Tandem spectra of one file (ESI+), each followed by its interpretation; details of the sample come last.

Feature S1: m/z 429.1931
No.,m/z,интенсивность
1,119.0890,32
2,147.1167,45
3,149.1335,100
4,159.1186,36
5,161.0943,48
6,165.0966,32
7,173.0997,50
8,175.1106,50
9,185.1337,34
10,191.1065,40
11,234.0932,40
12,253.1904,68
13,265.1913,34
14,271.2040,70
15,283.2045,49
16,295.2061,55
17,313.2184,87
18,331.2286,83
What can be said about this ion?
Low-mass fragments fit 147.1167 C11H15+. No formula scored well. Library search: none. Eluted at 206 s.

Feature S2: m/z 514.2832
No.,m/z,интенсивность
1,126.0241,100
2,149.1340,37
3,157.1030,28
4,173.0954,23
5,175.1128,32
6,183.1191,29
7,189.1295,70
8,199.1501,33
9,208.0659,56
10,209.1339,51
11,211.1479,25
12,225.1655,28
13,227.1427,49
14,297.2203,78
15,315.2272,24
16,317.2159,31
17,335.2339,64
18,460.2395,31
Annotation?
Composition C26H44NO7S+; not identified further. Confidence 0.99. Eluted at 208 s.
Assigned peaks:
- 173.0954 C12H13O+
- 183.1191 C11H19S+
- 189.1295 C10H21OS+
- 199.1501 C12H23S+
- 211.1479 C16H19+
- 225.1655 C14H25S+
- 227.1427 C16H19O+
- 297.2203 C21H29O+
- 317.2159 C17H33O3S+ loss of C9H11NO4

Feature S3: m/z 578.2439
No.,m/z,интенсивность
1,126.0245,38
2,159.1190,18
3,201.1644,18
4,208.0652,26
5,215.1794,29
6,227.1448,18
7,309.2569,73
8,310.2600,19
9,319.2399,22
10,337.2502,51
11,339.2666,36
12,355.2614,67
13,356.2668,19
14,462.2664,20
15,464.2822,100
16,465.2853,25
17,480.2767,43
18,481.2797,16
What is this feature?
Ion C26H44NO9S2+, likely [M+H]+ of C26H43NO9S2; structure open. Confidence 0.87. Eluted at 212 s.
Candidates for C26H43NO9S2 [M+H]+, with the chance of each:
- CC(CCC(=O)NCCS(=O)(=O)O)C1CCC2C3CCC4CC(OS(=O)(=O)O)CCC4(C)C3CC(=O)C12C (in silico), p=0.15
- something else, p=0.85
Assigned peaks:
- 159.1190 C9H19S+
- 201.1644 C15H21+
- 215.1794 C16H23+
- 227.1448 C13H23OS+
- 309.2569 C23H33+
- 319.2399 C24H31+
- 337.2502 C24H33O+
- 339.2666 C24H35O+
- 355.2614 C24H35O2+
- 462.2664 C22H40NO9+ loss of C4H4S2
- 464.2822 C22H42NO9+ loss of C4H2S2
- 480.2767 C26H42NO5S+ loss of H2O4S

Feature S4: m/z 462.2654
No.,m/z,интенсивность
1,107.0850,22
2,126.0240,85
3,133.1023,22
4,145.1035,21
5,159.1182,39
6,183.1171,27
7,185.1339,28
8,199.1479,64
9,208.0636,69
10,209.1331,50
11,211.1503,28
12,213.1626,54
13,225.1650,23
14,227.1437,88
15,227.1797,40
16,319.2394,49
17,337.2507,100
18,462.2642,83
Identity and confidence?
Tentative composition C26H40NO4S+. Confidence 0.64. Eluted at 219 s.
Assigned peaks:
- 107.0850 C8H11+
- 145.1035 C8H17S+
- 183.1171 C14H15+
- 199.1479 C15H19+
- 208.0636 C7H14NO4S+
- 209.1331 C16H17+
- 211.1503 C13H23S+
- 213.1626 C16H21+
- 227.1437 C16H19O+
- 227.1797 C17H23+
- 319.2394 C24H31+ loss of C2H9NO4S
- 337.2507 C24H33O+ loss of C2H7NO3S
- 462.2642 precursor

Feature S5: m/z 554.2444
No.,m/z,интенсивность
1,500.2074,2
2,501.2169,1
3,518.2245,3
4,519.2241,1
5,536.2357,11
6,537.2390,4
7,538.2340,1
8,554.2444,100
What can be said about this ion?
Precursor loses H2O to 536.2357, 2 H2O to 518.2245. Tentative formulas, best first: C23H40NO14+ (82% of fragment height). If right, neutral C23H39NO14, [M+H]+. If C23H40NO14+: fragments: 536.2357 C23H38NO13+, 518.2245 C23H36NO12+, 501.2169 C20H37O14+. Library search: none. Eluted at 222 s.

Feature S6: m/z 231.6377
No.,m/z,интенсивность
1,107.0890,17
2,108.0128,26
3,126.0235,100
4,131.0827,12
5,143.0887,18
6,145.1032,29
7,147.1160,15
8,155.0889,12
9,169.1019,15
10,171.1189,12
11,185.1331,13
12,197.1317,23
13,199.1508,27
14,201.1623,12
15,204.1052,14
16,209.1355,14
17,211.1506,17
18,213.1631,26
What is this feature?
No formula scored well. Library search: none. Eluted at 229 s.

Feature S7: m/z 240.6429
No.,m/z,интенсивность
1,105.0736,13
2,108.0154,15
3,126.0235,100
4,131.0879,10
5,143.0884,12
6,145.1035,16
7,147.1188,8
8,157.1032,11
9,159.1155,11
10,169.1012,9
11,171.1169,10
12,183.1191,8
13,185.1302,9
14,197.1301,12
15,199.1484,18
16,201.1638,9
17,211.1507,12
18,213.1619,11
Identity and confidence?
No formula scored well. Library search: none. Eluted at 229 s.

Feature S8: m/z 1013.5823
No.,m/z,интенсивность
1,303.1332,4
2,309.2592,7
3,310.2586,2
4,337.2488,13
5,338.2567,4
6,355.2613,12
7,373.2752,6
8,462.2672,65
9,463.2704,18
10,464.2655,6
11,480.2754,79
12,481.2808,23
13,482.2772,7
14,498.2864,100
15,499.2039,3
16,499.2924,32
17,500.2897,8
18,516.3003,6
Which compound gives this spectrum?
Tentative composition C52H89N2O13S2+. Another ion of the same compound would help confirm this. Confidence 0.65. Eluted at 239 s.
Assigned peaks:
- 337.2488 C19H33N2O3+
- 355.2613 C24H35O2+
- 500.2897 C22H46NO9S+

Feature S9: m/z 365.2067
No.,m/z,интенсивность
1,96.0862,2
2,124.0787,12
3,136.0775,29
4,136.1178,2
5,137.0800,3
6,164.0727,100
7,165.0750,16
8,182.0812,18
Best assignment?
Ion C19H29N2O5+, likely [M+H]+ of C19H28N2O5; structure open. Much of the strong signal is not assigned to this ion. Eluted at 241 s.

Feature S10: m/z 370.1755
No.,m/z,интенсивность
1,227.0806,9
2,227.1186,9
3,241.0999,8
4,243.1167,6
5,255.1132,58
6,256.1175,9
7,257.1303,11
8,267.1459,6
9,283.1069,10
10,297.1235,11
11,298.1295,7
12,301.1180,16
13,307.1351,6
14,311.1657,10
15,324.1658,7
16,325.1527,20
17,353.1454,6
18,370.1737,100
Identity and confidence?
Tentative composition C20H24N3O4+. Confidence 0.54. Eluted at 254 s.
Assigned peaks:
- 227.0806 C13H11N2O2+ loss of C7H13NO2
- 227.1186 C14H15N2O+ loss of C6H9NO3
- 241.0999 C19H13+ loss of CH11N3O4
- 243.1167 C19H15+ loss of CH9N3O4
- 255.1132 C15H15N2O2+ loss of C5H9NO2
- 267.1459 C14H21NO4+•
- 283.1069 C16H15N2O3+ loss of C4H9NO
- 297.1235 C17H17N2O3+ loss of C3H7NO
- 298.1295 C17H18N2O3+•
- 301.1180 C16H17N2O4+ loss of C4H7N
- 325.1527 C19H21N2O3+ loss of CH3NO
- 370.1737 precursor

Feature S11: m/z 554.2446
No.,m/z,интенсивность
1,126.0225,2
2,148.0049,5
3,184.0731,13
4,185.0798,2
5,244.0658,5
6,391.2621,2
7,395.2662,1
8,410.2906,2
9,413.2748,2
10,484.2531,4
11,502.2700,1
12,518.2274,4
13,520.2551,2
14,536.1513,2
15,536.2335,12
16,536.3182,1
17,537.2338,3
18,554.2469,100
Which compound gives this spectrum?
Precursor loses H2O to 536.2335, H2S to 520.2551. No formula scored well. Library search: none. Eluted at 256 s.

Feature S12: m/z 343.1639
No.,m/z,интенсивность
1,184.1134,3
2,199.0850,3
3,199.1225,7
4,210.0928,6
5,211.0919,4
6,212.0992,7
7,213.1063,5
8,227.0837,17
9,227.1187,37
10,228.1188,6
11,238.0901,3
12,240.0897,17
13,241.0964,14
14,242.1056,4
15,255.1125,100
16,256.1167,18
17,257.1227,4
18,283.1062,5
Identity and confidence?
Ion C19H23N2O4+, likely [M+H]+ of C19H22N2O4; structure open. Confidence 0.81. Eluted at 257 s.
Assigned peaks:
- 199.1225 C13H15N2+ loss of C6H8O4
- 227.0837 C18H11+ loss of CH12N2O4
- 227.1187 C14H15N2O+ loss of C5H8O3
- 240.0897 C14H12N2O2+•
- 241.0964 C14H13N2O2+ loss of C5H10O2
- 255.1125 C15H15N2O2+ loss of C4H8O2
- 283.1062 C16H15N2O3+ loss of C3H8O

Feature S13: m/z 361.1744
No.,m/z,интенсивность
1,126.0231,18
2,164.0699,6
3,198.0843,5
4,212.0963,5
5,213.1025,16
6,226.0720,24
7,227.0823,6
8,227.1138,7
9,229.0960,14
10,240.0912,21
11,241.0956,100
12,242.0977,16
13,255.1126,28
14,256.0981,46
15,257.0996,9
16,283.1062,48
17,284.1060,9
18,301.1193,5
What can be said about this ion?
Ion C19H25N2O5+, likely [M+H]+ of C19H24N2O5; structure open. Confidence 0.89. Eluted at 257 s.
Assigned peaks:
- 164.0699 C9H10NO2+ loss of C10H15NO3
- 213.1025 C13H13N2O+ loss of C6H12O4
- 226.0720 C10H12NO5+ loss of C9H13N
- 227.0823 C13H11N2O2+ loss of C6H14O3
- 229.0960 C13H13N2O2+ loss of C6H12O3
- 241.0956 C14H13N2O2+ loss of C5H12O3
- 255.1126 C15H15N2O2+ loss of C4H10O3
- 256.0981 C15H14NO3+ loss of C4H11NO2
- 283.1062 C16H15N2O3+ loss of C3H10O2
- 301.1193 C16H17N2O4+ loss of C3H8O

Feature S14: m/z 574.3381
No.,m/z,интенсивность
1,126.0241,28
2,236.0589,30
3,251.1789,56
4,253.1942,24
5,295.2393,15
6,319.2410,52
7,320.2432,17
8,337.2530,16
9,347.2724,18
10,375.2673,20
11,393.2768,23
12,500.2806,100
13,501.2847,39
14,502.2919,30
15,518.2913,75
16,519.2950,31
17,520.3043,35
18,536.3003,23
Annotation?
Composition C29H52NO8S+; not identified further. Class: Steroids and steroid derivatives. Confidence 0.99. Eluted at 258 s.
Assigned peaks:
- 236.0589 C8H14NO5S+
- 251.1789 C19H23+
- 253.1942 C19H25+
- 347.2724 C26H35+
- 375.2673 C27H35O+ loss of C2H17NO7S
- 393.2768 C27H37O2+ loss of C2H15NO6S
- 502.2919 C26H46O7S+•

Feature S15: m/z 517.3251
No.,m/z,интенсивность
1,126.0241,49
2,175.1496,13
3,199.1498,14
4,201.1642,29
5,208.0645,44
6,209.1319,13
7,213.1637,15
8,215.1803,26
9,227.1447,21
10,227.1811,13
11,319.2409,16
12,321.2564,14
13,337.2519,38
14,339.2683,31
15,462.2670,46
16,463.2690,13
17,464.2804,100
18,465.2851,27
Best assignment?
[M+NH4]+ of C26H45NO6S; best candidate, uncertain: Taurodeoxycholic acid, CC(CCC(=O)NCCS(=O)(=O)O)C1CCC2C3CCC4CC(O)CCC4(C)C3CC(O)C12C. Class: Steroids and steroid derivatives. Confidence 0.57. Eluted at 264 s.
Candidates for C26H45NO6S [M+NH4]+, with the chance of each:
- Taurodeoxycholic acid, CC(CCC(=O)NCCS(=O)(=O)O)C1CCC2C3CCC4CC(O)CCC4(C)C3CC(O)C12C, p=0.57
- CC(CCC(=O)NCCS(=O)(=O)O)C1CCC2C3C(O)CC4CCCCC4(C)C3CC(O)C12C, p=0.05
- CC(CCC(=O)NCCS(=O)(=O)O)C1CCC2C1C(C)CC1C2C(O)CC2CC(O)CCC21C, p=0.04
- something else, p=0.34
Assigned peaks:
- 126.0241 C5H6N2S+•
- 199.1498 C12H23S+
- 201.1642 C15H21+
- 208.0645 C7H14NO4S+
- 213.1637 C16H21+
- 215.1803 C16H23+
- 227.1447 C13H23OS+
- 227.1811 C14H27S+
- 339.2683 C24H35O+ loss of C2H14N2O5S
- 464.2804 C26H42NO4S+ loss of 2 H2O + NH3

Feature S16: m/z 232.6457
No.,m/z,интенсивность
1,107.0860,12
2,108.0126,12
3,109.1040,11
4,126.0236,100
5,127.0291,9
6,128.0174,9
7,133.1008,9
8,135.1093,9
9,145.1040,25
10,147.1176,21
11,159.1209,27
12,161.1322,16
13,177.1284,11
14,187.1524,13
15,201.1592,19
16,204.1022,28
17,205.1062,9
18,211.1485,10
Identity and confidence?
No formula scored well. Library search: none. Eluted at 266 s.

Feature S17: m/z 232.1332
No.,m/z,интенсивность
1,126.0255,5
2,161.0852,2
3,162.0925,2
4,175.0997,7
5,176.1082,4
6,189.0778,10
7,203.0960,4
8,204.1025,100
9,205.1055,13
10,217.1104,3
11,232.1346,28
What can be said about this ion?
Tentative composition C14H18NO2+. This spectrum alone may not be enough to confirm it. Confidence 0.75. Eluted at 268 s.
Assigned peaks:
- 189.0778 C11H11NO2+•
- 204.1025 C12H14NO2+ loss of C2H4
- 232.1346 precursor

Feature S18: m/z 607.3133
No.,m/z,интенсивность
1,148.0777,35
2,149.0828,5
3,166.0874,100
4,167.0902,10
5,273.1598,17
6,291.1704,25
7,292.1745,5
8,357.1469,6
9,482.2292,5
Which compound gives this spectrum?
Ion C33H43N4O7+, likely [M+H]+ of C33H42N4O7; structure open. Eluted at 270 s.

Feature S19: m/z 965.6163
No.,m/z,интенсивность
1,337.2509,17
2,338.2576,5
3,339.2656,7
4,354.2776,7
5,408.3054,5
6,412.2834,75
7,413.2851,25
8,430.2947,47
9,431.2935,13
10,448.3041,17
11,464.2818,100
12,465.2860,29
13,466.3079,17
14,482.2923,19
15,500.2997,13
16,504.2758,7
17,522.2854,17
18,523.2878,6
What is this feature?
Ion C54H93O10S2+, likely [2M+H]+ of C27H46O5S; structure open. Another ion of the same compound would help confirm this. Confidence 0.71. Eluted at 274 s.
Assigned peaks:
- 337.2509 C24H33O+
- 339.2656 C24H35O+
- 431.2935 C30H39O2+

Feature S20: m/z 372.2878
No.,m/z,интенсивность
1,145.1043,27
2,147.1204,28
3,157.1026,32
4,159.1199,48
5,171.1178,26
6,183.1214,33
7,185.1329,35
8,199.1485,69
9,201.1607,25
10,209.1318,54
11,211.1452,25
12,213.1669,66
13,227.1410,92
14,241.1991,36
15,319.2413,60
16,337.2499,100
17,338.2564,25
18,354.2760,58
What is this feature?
Tentative composition C24H38NO2+. This scan alone may not settle the call. Eluted at 274 s.

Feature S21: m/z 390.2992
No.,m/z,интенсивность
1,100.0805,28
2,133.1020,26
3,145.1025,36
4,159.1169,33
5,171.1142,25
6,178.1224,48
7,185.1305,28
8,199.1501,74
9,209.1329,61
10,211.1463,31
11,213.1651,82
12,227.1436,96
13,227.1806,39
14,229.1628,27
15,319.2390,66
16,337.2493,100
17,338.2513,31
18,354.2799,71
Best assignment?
Composition C24H40NO3+; not identified further. This scan alone may not settle the call. Eluted at 274 s.

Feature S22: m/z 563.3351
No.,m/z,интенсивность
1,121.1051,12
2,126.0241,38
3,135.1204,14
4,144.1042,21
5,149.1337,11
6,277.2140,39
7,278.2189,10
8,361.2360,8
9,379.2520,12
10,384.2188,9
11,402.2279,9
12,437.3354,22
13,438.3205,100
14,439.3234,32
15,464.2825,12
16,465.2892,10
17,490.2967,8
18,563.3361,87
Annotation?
Tentative composition C27H51N2O8S+. Confidence 0.72. Eluted at 275 s.
Candidates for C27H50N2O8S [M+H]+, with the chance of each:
- C[N+](C)(C)CC(CC(=O)[O-])OC(=O)CCCCCCCC=CCCCCCCCC(=O)NCCS(=O)(=O)O (in silico), p=0.18
- something else, p=0.82
Assigned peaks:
- 126.0241 C5H6N2S+•
- 277.2140 C18H29O2+
- 379.2520 C19H39O5S+ loss of C8H12N2O3
- 384.2188 C20H34NO4S+ loss of C7H17NO4
- 402.2279 C20H36NO5S+ loss of C7H15NO3
- 437.3354 C25H45N2O4+ loss of C2H6O4S
- 438.3205 C25H44NO5+ loss of C2H7NO3S
- 464.2825 C26H42NO4S+ loss of CH9NO4
- 465.2892 C23H45O7S+ loss of C4H6N2O
- 563.3361 precursor

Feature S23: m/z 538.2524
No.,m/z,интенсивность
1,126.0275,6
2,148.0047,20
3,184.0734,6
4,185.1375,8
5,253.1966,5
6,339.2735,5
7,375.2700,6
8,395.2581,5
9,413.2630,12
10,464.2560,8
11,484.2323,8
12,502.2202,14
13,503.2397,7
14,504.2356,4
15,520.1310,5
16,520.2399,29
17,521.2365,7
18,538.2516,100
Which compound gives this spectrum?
Precursor loses H2O to 520.2399. No formula scored well. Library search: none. Eluted at 282 s.

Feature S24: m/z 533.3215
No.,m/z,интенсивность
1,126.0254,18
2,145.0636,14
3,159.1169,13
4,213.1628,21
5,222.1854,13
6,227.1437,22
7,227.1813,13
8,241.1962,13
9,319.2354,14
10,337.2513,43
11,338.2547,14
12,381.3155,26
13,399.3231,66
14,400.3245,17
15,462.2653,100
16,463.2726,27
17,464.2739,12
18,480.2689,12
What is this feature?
Likely Taurocholic acid, CC(CCC(=O)NCCS(=O)(=O)O)C1CCC2C3C(O)CC4CC(O)CCC4(C)C3CC(O)C12C or a close isomer (C26H45NO7S, [M+NH4]+). Confidence 0.74. Eluted at 284 s.
Assigned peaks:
- 126.0254 C5H6N2S+•
- 145.0636 C10H9O+
- 159.1169 C12H15+
- 213.1628 C16H21+
- 222.1854 C14H24NO+
- 227.1437 C16H19O+
- 227.1813 C14H27S+
- 241.1962 C18H25+
- 381.3155 C24H45OS+ loss of C2H4N2O6
- 399.3231 C22H43N2O4+ loss of C4H6O3S
- 462.2653 C26H40NO4S+ loss of H9NO3
- 463.2726 C23H43O7S+ loss of C3H6N2

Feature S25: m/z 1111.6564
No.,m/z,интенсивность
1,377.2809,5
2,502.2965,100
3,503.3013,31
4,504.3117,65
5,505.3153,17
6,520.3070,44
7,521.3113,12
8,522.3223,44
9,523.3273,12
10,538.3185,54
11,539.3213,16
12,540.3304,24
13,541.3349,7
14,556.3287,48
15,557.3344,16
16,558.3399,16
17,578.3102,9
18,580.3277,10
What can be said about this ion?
Tentative composition C58H99N2O14S2+. Much of the strong signal is not assigned to this ion. Eluted at 285 s.

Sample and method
Source given for the study: animalia
Instrument: maXis
Preparation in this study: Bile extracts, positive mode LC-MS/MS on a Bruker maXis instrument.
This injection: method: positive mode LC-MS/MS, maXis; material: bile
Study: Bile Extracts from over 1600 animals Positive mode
